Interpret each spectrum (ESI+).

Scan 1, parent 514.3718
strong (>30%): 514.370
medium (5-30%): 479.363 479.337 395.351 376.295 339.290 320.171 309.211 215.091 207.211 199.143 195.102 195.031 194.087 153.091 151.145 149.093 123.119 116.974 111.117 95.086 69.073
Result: Mass differences fit H2O + NH3 to 479.337. Small ions: 111.117 C8H15+, 95.086 C7H11+. Eluted at 3.1 min.

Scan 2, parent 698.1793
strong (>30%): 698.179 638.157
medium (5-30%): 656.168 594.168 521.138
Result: Mass differences fit C2H2O to 656.168, C2H4O2 to 638.157. Eluted at 3.1 min.

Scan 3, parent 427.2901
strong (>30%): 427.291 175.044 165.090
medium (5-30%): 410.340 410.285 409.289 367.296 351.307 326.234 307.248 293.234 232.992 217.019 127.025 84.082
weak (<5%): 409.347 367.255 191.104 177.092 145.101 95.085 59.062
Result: Small ions: 145.101 C11H13+, 95.085 C7H11+. Eluted at 3.1 min.

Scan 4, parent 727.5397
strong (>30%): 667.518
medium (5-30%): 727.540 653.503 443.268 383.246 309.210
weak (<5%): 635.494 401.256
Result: Ranked ion formulas (unconfirmed): C40H76N2O7P+ (89% of fragment height). Mass differences fit C2H4O2 to 667.518. Eluted at 3.1 min.

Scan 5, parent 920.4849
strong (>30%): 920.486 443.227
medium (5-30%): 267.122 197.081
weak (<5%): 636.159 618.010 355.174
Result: Likely formula C44H70O19 ([M+NH4]+, ion C44H74NO19+). Confidence 0.74. Eluted at 3.1 min.
Annotated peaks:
920.486: C44H74NO19+ precursor
443.227: C22H35O9+
267.122: C14H19O5+
197.081: C10H13O4+
Ranked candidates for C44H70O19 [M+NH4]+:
CC(C)C(=O)OCC1OC(OC2(COC(=O)C(C)C)OC(COC(=O)C(C)C)C(OC(=O)C(C)C)C2OC(=O)C(C)C)C(OC(=O)C(C)C)C(OC(=O)C(C)C)C1OC(=O)C(C)C, p=0.15
CC(C)C(=O)OCC1OC(OC2C(COC(=O)C(C)C)OC(OC(=O)C(C)C)C(OC(=O)C(C)C)C2OC(=O)C(C)C)C(OC(=O)C(C)C)C(OC(=O)C(C)C)C1OC(=O)C(C)C, p=0.08
CCCC(=O)OCC1OC(OC2C(COC(=O)CCC)OC(COC(=O)CCC)(OC(=O)CCC)C2OC(=O)CCC)C(OC(=O)CCC)C(OC(=O)CCC)C1OC(=O)CCC, p=0.08
CC(C)C(=O)OCC1OC(OC2OC(COC(=O)C(C)C)C(OC(=O)C(C)C)C(OC(=O)C(C)C)C2OC(=O)C(C)C)C(OC(=O)C(C)C)C(OC(=O)C(C)C)C1OC(=O)C(C)C, p=0.07
CCCC(=O)OCC1OC(OC2(COC(=O)CCC)OC(COC(=O)CCC)C(OC(=O)CCC)C2OC(=O)CCC)C(OC(=O)CCC)C(OC(=O)CCC)C1OC(=O)CCC, p=0.06
none of these, p=0.56

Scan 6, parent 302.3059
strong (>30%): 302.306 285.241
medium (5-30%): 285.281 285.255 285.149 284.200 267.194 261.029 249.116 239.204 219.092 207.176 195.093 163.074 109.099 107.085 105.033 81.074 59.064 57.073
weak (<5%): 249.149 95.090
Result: Best ion formula, uncertain: C18H40NO2+. Eluted at 3.1 min.

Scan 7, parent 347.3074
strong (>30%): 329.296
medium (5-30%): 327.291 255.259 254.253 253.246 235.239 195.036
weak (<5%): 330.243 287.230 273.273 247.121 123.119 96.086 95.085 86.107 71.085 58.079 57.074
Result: Ranked ion formulas (unconfirmed): C22H39N2O+ (26% of fragment height). Eluted at 3.1 min.

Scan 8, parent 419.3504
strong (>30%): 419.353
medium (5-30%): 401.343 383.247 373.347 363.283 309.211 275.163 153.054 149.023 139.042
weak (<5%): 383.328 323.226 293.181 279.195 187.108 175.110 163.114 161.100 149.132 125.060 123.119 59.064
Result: Best ion formula, uncertain: C27H47O3+. A better scan would help confirm this. Eluted at 3.1 min.

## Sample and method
Species: Homo sapiens
Method: QTOF positive mode
Material: white subcutaneous adipose tissue
Dataset: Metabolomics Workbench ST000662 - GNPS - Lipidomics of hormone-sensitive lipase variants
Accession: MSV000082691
